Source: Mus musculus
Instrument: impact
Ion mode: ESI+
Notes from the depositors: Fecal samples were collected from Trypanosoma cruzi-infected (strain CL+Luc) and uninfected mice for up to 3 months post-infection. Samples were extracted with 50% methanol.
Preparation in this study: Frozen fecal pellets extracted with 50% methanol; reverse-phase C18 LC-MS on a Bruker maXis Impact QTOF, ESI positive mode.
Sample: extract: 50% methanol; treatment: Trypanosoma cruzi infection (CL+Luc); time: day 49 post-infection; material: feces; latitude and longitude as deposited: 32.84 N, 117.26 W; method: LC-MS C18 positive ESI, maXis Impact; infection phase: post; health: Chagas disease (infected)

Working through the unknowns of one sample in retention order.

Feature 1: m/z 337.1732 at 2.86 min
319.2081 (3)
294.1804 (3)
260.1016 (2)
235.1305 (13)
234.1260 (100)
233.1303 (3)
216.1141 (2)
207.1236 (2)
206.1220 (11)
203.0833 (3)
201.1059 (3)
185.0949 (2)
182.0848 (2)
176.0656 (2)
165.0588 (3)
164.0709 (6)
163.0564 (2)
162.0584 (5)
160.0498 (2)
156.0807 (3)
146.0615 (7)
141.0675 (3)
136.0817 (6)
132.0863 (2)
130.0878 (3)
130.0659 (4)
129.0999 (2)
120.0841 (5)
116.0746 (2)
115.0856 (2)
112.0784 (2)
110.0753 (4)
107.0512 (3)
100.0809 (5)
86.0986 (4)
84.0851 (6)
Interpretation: Tentative composition C15H26N2NaO5+. Another ion of the same compound would help confirm this.

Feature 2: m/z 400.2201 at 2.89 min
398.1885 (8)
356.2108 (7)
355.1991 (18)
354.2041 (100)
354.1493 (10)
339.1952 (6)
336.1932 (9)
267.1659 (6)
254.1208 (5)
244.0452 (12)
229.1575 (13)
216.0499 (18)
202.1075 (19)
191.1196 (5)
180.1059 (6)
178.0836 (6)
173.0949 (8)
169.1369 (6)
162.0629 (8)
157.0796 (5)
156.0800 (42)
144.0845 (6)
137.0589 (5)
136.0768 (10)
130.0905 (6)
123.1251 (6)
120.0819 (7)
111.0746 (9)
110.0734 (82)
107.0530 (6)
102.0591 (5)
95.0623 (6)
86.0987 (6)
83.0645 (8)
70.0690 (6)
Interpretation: Mass differences fit CH3NO to 355.1991. Small ions: 120.0819 C8H10N+, 95.0623 C5H7N2+. No formula scored well. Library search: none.

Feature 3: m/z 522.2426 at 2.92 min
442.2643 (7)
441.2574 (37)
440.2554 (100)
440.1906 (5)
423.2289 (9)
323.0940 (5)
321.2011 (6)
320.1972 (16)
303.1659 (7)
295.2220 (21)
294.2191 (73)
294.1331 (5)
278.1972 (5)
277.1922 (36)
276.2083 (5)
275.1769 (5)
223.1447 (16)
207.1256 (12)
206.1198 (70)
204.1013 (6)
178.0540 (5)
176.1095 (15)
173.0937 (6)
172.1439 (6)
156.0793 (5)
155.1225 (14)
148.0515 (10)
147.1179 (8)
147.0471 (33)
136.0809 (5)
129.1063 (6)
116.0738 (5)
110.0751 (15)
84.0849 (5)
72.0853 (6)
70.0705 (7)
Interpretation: Small ions: 172.1439 C8H18N3O+, 147.1179 C11H15+. No formula scored well. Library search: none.

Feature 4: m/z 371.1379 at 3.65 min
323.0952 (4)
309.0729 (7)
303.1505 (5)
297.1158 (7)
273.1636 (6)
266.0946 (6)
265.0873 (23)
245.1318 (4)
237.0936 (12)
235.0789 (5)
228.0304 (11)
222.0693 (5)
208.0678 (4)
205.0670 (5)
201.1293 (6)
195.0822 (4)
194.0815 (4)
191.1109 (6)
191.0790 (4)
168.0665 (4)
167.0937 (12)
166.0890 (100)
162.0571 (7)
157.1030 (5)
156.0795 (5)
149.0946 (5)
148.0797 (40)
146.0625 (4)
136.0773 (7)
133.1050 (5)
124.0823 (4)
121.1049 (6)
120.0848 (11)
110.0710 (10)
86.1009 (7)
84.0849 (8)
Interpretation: Tentative composition C18H24KN2O4+. Another ion of the same compound would help confirm this.

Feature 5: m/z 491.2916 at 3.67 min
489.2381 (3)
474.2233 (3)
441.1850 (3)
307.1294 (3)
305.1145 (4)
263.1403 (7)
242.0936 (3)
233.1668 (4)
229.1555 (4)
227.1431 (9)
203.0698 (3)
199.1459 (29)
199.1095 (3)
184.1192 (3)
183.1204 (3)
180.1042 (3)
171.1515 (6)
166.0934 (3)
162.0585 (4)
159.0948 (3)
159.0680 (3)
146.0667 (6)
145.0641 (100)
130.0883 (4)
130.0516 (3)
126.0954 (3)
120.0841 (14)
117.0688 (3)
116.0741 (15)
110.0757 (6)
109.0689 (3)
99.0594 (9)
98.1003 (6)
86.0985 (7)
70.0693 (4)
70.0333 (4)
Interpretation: Small ions: 171.1515 C9H19N2O+, 86.0985 C5H12N+. No formula scored well. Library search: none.

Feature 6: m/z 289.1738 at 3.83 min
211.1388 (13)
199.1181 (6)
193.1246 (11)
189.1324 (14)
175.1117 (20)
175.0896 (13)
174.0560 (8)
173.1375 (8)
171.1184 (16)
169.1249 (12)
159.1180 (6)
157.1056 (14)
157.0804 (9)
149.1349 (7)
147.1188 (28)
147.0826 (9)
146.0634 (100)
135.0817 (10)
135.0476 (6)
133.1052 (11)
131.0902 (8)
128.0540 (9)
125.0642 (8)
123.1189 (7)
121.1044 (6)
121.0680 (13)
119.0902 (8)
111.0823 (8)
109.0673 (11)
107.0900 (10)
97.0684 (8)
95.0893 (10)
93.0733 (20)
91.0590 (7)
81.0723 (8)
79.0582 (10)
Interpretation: Small ions: 171.1184 C13H15+, 159.1180 C12H15+, 149.1349 C11H17+, 123.1189 C9H15+. No formula scored well. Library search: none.

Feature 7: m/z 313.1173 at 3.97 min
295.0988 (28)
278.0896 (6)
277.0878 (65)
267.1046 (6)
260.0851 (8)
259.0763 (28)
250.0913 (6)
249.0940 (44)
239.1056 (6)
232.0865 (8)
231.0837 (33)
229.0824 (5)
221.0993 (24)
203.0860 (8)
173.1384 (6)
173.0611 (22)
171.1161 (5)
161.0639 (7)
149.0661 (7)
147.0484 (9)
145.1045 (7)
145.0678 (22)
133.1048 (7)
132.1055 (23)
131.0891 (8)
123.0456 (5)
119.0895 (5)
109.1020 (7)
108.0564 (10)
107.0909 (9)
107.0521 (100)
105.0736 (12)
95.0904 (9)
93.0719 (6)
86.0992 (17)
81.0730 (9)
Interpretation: Small ions: 109.1020 C8H13+, 93.0719 C7H9+. No formula scored well. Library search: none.

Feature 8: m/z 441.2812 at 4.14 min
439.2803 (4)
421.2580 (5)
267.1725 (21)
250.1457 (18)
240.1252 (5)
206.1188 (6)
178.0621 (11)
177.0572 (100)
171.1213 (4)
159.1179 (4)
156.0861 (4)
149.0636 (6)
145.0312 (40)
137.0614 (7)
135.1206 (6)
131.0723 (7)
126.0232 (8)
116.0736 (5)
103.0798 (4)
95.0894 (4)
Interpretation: Candidate ion formulas, none certain: C23H41N2O4S+, score 0.15. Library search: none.

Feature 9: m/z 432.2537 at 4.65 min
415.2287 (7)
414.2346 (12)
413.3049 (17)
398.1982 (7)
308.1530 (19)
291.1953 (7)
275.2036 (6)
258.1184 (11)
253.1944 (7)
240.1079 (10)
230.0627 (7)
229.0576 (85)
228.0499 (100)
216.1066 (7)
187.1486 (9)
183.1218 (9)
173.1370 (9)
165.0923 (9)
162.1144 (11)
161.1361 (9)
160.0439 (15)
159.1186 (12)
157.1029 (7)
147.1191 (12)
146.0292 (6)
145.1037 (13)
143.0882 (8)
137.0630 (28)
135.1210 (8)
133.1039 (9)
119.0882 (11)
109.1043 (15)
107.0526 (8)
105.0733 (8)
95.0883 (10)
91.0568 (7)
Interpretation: Small ions: 159.1186 C12H15+, 157.1029 C12H13+. Candidate ion formulas, none certain: C20H38N3O5S+, score 0.34. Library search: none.

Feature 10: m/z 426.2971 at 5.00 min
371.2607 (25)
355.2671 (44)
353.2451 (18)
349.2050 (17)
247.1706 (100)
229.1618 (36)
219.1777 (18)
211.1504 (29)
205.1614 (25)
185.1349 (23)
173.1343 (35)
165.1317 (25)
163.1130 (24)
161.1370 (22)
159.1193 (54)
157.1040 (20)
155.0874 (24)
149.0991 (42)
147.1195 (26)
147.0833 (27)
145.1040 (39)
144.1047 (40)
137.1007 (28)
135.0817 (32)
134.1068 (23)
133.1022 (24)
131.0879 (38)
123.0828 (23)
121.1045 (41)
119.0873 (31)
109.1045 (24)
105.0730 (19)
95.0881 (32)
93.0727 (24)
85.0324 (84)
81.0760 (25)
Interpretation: Small ions: 173.1343 C13H17+, 155.0874 C12H11+, 133.1022 C10H13+, 119.0873 C9H11+. No formula scored well. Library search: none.

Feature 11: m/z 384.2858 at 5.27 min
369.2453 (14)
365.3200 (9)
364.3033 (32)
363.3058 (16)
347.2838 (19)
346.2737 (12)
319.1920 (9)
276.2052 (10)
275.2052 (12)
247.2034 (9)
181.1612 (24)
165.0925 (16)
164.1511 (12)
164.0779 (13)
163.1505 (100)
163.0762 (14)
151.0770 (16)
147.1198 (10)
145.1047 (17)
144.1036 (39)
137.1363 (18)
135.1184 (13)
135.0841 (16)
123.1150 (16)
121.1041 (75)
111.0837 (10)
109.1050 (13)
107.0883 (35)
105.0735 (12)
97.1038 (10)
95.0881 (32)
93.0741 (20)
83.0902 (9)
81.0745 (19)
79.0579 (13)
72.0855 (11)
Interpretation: Small ions: 163.1505 C12H19+, 135.1184 C10H15+. No formula scored well. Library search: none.

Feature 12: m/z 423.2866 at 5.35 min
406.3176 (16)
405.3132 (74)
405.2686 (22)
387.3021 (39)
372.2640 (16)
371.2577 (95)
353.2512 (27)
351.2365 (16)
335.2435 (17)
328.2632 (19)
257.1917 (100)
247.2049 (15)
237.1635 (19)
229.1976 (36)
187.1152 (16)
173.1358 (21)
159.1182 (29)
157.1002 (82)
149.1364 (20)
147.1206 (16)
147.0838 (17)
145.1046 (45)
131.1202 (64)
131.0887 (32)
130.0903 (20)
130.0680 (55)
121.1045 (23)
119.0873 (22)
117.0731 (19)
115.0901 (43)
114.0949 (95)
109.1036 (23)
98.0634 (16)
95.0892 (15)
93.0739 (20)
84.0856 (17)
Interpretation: Small ions: 159.1182 C12H15+, 131.1202 C6H15N2O+, 119.0873 C9H11+. No formula scored well. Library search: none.

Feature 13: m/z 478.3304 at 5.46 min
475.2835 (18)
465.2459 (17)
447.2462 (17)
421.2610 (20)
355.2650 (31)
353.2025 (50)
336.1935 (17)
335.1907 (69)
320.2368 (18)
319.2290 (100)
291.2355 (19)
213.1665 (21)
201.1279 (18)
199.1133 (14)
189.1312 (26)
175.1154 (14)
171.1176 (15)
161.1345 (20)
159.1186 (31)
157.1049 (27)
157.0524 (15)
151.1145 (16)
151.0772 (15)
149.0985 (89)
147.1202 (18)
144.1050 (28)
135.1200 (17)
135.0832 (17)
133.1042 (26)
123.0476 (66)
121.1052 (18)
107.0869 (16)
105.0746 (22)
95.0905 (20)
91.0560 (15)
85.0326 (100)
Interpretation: Small ions: 161.1345 C12H17+, 159.1186 C12H15+, 107.0869 C8H11+. No formula scored well. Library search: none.

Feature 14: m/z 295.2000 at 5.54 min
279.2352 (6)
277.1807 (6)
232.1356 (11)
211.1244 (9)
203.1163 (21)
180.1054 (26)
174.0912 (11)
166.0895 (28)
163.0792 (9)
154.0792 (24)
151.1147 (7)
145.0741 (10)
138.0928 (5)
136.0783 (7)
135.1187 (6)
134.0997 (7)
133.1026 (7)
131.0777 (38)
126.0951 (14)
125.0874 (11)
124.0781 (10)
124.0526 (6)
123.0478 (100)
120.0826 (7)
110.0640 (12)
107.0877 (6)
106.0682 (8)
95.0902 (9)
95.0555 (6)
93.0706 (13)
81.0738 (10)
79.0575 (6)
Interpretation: Small ions: 93.0706 C7H9+. No formula scored well. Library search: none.

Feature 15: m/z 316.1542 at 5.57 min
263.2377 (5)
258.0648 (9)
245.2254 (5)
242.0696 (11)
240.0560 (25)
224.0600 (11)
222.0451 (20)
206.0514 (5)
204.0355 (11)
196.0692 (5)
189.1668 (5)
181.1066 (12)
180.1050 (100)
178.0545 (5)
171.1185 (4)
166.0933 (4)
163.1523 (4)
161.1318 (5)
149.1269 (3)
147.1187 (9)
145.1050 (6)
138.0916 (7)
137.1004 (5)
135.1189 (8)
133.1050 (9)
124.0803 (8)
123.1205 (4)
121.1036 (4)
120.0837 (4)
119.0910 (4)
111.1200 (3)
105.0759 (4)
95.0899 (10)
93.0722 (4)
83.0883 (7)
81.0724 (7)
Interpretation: Small ions: 147.1187 C11H15+, 135.1189 C10H15+. No formula scored well. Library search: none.

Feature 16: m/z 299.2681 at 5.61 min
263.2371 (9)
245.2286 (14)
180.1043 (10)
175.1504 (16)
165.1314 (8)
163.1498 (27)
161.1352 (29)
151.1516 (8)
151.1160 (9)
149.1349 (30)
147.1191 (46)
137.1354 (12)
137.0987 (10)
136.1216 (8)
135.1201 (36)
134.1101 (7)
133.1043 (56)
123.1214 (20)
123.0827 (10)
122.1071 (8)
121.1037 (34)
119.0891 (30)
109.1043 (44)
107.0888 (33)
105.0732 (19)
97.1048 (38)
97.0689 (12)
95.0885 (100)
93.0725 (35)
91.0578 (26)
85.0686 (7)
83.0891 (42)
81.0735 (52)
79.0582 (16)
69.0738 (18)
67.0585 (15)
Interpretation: No formula scored well. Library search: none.
